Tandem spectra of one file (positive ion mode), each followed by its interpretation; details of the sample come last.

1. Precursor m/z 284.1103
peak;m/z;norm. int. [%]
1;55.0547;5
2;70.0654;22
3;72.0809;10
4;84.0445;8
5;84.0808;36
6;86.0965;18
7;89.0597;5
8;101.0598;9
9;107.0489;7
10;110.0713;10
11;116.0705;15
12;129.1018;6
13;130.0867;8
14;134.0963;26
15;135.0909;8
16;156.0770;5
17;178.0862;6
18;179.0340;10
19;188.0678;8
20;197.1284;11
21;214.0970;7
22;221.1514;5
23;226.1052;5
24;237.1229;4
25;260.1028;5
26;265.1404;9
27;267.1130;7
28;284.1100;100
Small ions: 135.0909 C8H11N2+, 134.0963 C9H12N+, 130.0867 C6H12NO2+, 116.0705 C5H10NO2+, 101.0598 C5H9O2+, 89.0597 C4H9O2+, 86.0965 C5H12N+, 84.0808 C5H10N+, 84.0445 C4H6NO+, 72.0809 C4H10N+, 70.0654 C4H8N+, 55.0547 C4H7+. Commonly read as 86.0965 (leucine or isoleucine immonium), 84.0808 (lysine or pipecolate immonium), 84.0445 (glutamate or glutamine fragment), though other structures fit. No confident formula. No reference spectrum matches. Retention 1.8 min.

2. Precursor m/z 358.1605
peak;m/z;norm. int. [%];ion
1;70.0654;82;C4H8N+
2;72.0810;49;C4H10N+
3;83.0604;9;C4H7N2+
4;84.0445;48;C4H6NO+
5;84.0809;53;C5H10N+
6;86.0964;100;C5H12N+
7;89.1072;11;C4H13N2+
8;102.0548;8;C4H8NO2+
9;110.0713;9;C5H8N3+
10;116.0705;48;C5H10NO2+
11;118.0860;16;C5H12NO2+
12;120.0807;8;C8H10N+
13;129.0658;20;C5H9N2O2+
14;129.1022;21;C6H13N2O+
15;130.0498;39;C5H8NO3+
16;130.0861;17;C6H12NO2+
17;132.1016;16;C6H14NO2+
18;147.1127;10;C6H15N2O2+
19;155.1175;17;C8H15N2O+
20;182.1287;10;C9H16N3O+ (loss of C6H8O6)
21;183.1127;40;C9H15N2O2+ (loss of C6H9NO5)
22;196.1444;12;C10H18N3O+ (loss of C5H6O6)
23;197.1285;14;C10H17N2O2+ (loss of C5H7NO5)
24;215.1391;16;C10H19N2O3+ (loss of C5H5NO4)
25;227.0660;26;C9H11N2O5+ (loss of C6H13NO2)
26;229.1548;9;C11H21N2O3+ (loss of C4H3NO4)
27;295.1275;19;C14H19N2O5+ (loss of CH5NO2)
28;341.2162;9;
Tentative composition C15H24N3O7+. The call may need more than this one scan. Estimated probability 0.71. Retention 1.8 min.

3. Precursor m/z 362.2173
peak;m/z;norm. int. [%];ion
1;60.0812;17;C3H10N+
2;70.0654;14;C4H8N+
3;72.0809;6;C4H10N+
4;84.0808;18;C5H10N+
5;85.0285;43;C4H5O2+
6;86.0965;17;C5H12N+
7;95.0855;34;C7H11+
8;109.1011;6;C8H13+
9;110.0713;6;
10;116.0706;6;C5H10NO2+
11;120.0806;3;C8H10N+
12;123.0789;3;
13;129.1021;4;
14;130.0859;4;C6H12NO2+
15;137.0959;20;C9H13O+
16;139.0753;10;C8H11O2+
17;144.1016;4;C7H14NO2+
18;155.1065;10;C9H15O2+
19;165.0909;40;C10H13O2+ (loss of C7H19NO5)
20;166.0951;5;
21;183.1013;11;C10H15O3+ (loss of C7H17NO4)
22;201.1116;11;C10H17O4+ (loss of C7H15NO3)
23;239.1276;29;
24;240.1311;4;
25;263.1387;4;
26;267.1222;3;C14H19O5+ (loss of C3H13NO2)
27;285.1328;4;C14H21O6+ (loss of C3H11NO)
28;362.2170;100;C17H32NO7+ (precursor)
Likely the lipid CAR 10:1;O3 (C17H31NO7, [M+H]+). Estimated probability 0.88. Retention 1.9 min.

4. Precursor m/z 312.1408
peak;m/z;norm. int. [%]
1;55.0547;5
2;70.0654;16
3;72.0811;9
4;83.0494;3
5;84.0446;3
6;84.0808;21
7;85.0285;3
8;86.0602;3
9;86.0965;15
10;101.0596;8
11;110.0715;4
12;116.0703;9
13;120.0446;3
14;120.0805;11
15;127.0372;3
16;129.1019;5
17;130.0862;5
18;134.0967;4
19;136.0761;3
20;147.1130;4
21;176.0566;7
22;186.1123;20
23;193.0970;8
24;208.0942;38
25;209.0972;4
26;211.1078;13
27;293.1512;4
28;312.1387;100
Small ions: 136.0761 C8H10NO+, 134.0967 C9H12N+, 120.0805 C8H10N+, 116.0703 C5H10NO2+, 86.0965 C5H12N+, 86.0602 C4H8NO+, 85.0285 C4H5O2+, 84.0808 C5H10N+, 84.0446 C4H6NO+, 83.0494 C5H7O+, 72.0811 C4H10N+, 70.0654 C4H8N+, 55.0547 C4H7+. Commonly read as 120.0805 (phenylalanine immonium), 86.0965 (leucine or isoleucine immonium), 84.0808 (lysine or pipecolate immonium), though other structures fit. No confident formula. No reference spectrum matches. Retention 1.9 min.

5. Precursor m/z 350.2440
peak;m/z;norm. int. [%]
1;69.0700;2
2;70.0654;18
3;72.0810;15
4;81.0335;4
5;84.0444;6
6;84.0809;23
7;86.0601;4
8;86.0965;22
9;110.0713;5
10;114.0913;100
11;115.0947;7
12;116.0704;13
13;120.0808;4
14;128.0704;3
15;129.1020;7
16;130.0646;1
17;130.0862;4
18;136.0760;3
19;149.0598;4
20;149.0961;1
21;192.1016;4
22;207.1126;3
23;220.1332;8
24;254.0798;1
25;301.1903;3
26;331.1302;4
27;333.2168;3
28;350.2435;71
Tentative formulas, best first: C19H32N3O3+ 0.90; C17H37NO4P+ 0.09. If right, neutral C19H31N3O3, [M+H]+. Under C19H32N3O3+: main product ions: 220.1332 C13H18NO2+, 149.0598 C9H9O2+, 130.0862 C6H12NO2+, 129.1020 C6H13N2O+, 120.0808 C8H10N+, 116.0704 C5H10NO2+, 114.0913 C6H12NO+, 110.0713 C5H8N3+, 86.0965 C5H12N+, 84.0809 C5H10N+, 84.0444 C4H6NO+, 72.0810 C4H10N+, 70.0654 C4H8N+. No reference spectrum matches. Retention 1.9 min.

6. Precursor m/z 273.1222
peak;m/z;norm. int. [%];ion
1;67.0545;2;C5H7+
2;70.0654;6;C4H8N+
3;72.0810;6;C4H10N+
4;84.0808;10;C5H10N+ (loss of C10H7NO3)
5;86.0965;9;C5H12N+ (loss of C10H5NO3)
6;91.0542;4;C7H7+ (loss of C8H10N2O3)
7;105.0698;5;C8H9+ (loss of C7H8N2O3)
8;116.0703;2;C5H10NO2+ (loss of C10H7NO)
9;119.0490;3;C8H7O+ (loss of C7H10N2O2)
10;120.0808;3;C8H10N+ (loss of C7H7NO3)
11;129.1019;2;
12;133.0645;4;C9H9O+ (loss of C6H8N2O2)
13;137.0595;3;C8H9O2+ (loss of C7H8N2O)
14;151.0754;5;C9H11O2+ (loss of C6H6N2O)
15;161.0596;2;C10H9O2+ (loss of C5H8N2O)
16;179.0706;4;C10H11O3+ (loss of C5H6N2)
17;182.0836;2;C12H10N2+•
18;195.0912;7;C13H11N2+ (loss of C2H6O3)
19;197.0810;4;
20;209.1074;6;C14H13N2+ (loss of CH2O2 + H2O)
21;225.1025;3;C14H13N2O+ (loss of CH4O2)
22;232.9291;3;
23;237.1018;7;C15H13N2O+ (loss of 2 H2O)
24;246.0503;2;
25;255.1124;14;C15H15N2O2+ (loss of H2O)
26;256.1148;2;
27;257.0842;2;
28;273.1228;100;C15H17N2O3+ (precursor)
Ion C15H17N2O3+, likely [M+H]+ of C15H16N2O3; structure open. Estimated probability 0.90. Retention 1.9 min.
Candidates for C15H16N2O3 [M+H]+, with the chance of each: 4-(9H-Pyrido[3,4-b]indol-1-yl)-1,2,4-butanetriol, OCC(O)CC(O)c1nccc2c1[nH]c1ccccc12 (13%); OCC(O)C(O)Cc1nccc2c1[nH]c1ccccc12 (in silico) (5%); something else (82%)

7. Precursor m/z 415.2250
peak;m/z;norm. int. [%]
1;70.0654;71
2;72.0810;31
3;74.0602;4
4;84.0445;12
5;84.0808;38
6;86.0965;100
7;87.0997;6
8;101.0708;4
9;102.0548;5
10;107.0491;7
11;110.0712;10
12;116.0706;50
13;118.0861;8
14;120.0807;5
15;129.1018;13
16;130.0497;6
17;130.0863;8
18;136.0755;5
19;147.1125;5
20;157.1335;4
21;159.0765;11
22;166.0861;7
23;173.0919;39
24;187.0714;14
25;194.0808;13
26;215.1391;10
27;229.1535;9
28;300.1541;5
Small ions: 173.0919 C7H13N2O3+, 130.0863 C6H12NO2+, 130.0497 C5H8NO3+, 120.0807 C8H10N+, 118.0861 C5H12NO2+, 116.0706 C5H10NO2+, 86.0965 C5H12N+, 84.0808 C5H10N+, 84.0445 C4H6NO+, 72.0810 C4H10N+, 70.0654 C4H8N+. Commonly read as 86.0965 (leucine or isoleucine immonium), 84.0808 (lysine or pipecolate immonium), 70.0654 (proline immonium), though other structures fit. Tentative formulas, best first: C20H35N2O5S+ 0.26. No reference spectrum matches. Retention 2.0 min.

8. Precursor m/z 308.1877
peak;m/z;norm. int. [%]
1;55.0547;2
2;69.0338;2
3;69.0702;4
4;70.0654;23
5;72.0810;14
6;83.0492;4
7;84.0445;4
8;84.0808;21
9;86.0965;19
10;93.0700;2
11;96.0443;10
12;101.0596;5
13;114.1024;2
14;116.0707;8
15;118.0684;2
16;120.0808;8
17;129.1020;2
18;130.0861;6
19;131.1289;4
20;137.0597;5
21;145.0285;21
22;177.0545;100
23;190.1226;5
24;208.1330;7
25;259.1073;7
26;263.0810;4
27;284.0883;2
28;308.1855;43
Small ions: 120.0808 C8H10N+, 116.0707 C5H10NO2+, 86.0965 C5H12N+, 84.0808 C5H10N+, 72.0810 C4H10N+, 70.0654 C4H8N+. Commonly read as 86.0965 (leucine or isoleucine immonium), 84.0808 (lysine or pipecolate immonium), 70.0654 (proline immonium), though other structures fit. No confident formula. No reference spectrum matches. Retention 2.1 min.

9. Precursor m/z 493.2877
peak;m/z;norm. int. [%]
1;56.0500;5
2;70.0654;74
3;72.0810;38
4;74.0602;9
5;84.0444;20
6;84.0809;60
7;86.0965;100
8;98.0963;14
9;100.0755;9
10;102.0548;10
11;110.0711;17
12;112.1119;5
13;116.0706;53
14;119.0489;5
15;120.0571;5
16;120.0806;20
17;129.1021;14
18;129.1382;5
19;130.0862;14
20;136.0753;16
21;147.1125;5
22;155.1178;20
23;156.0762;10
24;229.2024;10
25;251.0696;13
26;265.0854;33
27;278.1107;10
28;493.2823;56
Small ions: 156.0762 C6H10N3O2+, 120.0806 C8H10N+, 116.0706 C5H10NO2+, 112.1119 C7H14N+, 102.0548 C4H8NO2+, 98.0963 C6H12N+, 86.0965 C5H12N+, 84.0809 C5H10N+, 84.0444 C4H6NO+, 74.0602 C3H8NO+, 72.0810 C4H10N+, 70.0654 C4H8N+, 56.0500 C3H6N+. Commonly read as 120.0806 (phenylalanine immonium), 86.0965 (leucine or isoleucine immonium), 84.0809 (lysine or pipecolate immonium), though other structures fit. No confident formula. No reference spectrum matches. Retention 2.2 min.

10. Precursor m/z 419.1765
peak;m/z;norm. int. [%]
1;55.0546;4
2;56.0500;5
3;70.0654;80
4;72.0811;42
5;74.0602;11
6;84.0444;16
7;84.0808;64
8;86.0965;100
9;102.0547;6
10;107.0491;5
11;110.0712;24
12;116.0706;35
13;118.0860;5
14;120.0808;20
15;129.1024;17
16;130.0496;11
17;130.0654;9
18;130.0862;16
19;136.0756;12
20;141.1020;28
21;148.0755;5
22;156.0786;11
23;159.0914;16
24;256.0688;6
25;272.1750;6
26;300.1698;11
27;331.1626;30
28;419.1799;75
Small ions: 159.0914 C10H11N2+, 130.0654 C9H8N+, 130.0496 C5H8NO3+, 129.1024 C6H13N2O+, 120.0808 C8H10N+, 116.0706 C5H10NO2+, 102.0547 C4H8NO2+, 86.0965 C5H12N+, 84.0808 C5H10N+, 84.0444 C4H6NO+, 74.0602 C3H8NO+, 72.0811 C4H10N+, 70.0654 C4H8N+, 56.0500 C3H6N+. Commonly read as 159.0914 (tryptophan immonium), 120.0808 (phenylalanine immonium), 86.0965 (leucine or isoleucine immonium), though other structures fit. Tentative formulas, best first: C16H27N4O9+ 0.28. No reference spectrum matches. Retention 2.2 min.

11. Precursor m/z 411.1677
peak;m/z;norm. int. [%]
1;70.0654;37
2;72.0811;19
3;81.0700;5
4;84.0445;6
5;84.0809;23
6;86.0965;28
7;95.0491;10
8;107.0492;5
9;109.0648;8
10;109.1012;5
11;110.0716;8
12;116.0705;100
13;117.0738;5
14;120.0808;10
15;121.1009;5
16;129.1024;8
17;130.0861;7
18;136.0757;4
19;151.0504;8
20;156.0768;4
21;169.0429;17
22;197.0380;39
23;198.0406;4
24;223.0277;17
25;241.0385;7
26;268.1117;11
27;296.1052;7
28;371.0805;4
Small ions: 129.1024 C6H13N2O+, 121.1009 C9H13+, 120.0808 C8H10N+, 116.0705 C5H10NO2+, 109.1012 C8H13+, 86.0965 C5H12N+, 84.0809 C5H10N+, 84.0445 C4H6NO+, 81.0700 C6H9+, 72.0811 C4H10N+, 70.0654 C4H8N+. Commonly read as 86.0965 (leucine or isoleucine immonium), 84.0809 (lysine or pipecolate immonium), 70.0654 (proline immonium), though other structures fit. No confident formula. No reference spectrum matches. Retention 2.2 min.

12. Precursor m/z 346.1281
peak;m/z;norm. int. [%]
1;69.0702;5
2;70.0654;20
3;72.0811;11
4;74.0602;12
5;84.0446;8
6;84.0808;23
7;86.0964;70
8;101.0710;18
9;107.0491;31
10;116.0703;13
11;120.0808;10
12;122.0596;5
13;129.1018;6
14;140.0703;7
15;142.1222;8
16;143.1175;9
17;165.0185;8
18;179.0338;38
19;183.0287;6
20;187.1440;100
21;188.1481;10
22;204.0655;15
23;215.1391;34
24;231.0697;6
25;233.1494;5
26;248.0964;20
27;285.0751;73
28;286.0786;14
Small ions: 120.0808 C8H10N+, 116.0703 C5H10NO2+, 101.0710 C4H9N2O+, 86.0964 C5H12N+, 84.0808 C5H10N+, 84.0446 C4H6NO+, 74.0602 C3H8NO+, 72.0811 C4H10N+, 70.0654 C4H8N+, 69.0702 C5H9+. Commonly read as 86.0964 (leucine or isoleucine immonium), 84.0808 (lysine or pipecolate immonium), 70.0654 (proline immonium), though other structures fit. No confident formula. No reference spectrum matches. Retention 2.2 min.

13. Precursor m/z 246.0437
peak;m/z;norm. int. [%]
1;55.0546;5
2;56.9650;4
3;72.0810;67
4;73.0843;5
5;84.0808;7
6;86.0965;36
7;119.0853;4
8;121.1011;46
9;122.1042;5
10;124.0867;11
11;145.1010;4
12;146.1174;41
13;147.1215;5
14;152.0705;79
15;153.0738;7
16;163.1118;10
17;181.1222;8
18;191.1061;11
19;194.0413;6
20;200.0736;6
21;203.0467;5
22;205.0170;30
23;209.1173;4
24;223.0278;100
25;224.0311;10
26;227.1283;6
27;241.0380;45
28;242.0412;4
Small ions: 84.0808 C5H10N+, 72.0810 C4H10N+. No confident formula. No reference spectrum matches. Retention 2.2 min.

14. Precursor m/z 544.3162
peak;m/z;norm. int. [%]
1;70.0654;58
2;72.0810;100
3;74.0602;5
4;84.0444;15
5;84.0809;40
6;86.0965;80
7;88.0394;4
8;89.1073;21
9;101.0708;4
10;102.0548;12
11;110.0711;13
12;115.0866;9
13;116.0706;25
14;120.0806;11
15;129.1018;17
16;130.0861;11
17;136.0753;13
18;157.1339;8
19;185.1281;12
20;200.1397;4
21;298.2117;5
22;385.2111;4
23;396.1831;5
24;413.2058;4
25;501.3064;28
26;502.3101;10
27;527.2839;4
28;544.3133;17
Small ions: 157.1339 C8H17N2O+, 120.0806 C8H10N+, 116.0706 C5H10NO2+, 115.0866 C5H11N2O+, 102.0548 C4H8NO2+, 89.1073 C4H13N2+, 86.0965 C5H12N+, 84.0809 C5H10N+, 84.0444 C4H6NO+, 74.0602 C3H8NO+, 72.0810 C4H10N+, 70.0654 C4H8N+. Commonly read as 86.0965 (leucine or isoleucine immonium), 84.0809 (lysine or pipecolate immonium), 84.0444 (glutamate or glutamine fragment), though other structures fit. Tentative formulas, best first: C33H42N3O4+ 0.08. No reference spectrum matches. Retention 2.2 min.

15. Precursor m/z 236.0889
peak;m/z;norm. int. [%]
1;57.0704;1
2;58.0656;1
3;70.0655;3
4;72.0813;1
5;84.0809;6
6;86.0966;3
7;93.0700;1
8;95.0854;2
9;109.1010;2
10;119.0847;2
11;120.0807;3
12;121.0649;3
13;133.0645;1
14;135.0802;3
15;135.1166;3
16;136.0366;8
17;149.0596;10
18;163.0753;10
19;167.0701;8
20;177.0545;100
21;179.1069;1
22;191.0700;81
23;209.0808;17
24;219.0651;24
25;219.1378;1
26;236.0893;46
Tentative composition C10H15NNaO4+. Retention 2.3 min.

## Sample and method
Sample origin: Mus musculus
Acquired on: Q Exactive
Preparation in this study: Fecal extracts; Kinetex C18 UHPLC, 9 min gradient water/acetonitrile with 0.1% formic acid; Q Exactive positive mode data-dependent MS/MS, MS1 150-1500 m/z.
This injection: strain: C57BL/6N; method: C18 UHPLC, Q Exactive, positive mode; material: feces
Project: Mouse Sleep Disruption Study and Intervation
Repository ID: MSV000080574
